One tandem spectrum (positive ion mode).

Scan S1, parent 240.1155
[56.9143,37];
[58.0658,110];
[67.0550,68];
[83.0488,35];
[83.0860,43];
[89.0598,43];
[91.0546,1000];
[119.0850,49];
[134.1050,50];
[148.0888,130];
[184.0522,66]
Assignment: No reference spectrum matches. Candidate ion formulas, none certain: C13H19ClNO+ 0.33. Small ions: 91.0546 C7H7+. Commonly read as 91.0546 (benzyl or tropylium), though other structures fit. Retention 3.4 min.

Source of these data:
Source given for the study: chemicals
Acquired on: Q Exactive Plus
Preparation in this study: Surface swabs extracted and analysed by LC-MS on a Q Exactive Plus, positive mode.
Sample metadata: method: positive mode, Q Exactive Plus; material: surface swab; setting: stair handrail
Title: 06242021-swab-project- -run-by
Repository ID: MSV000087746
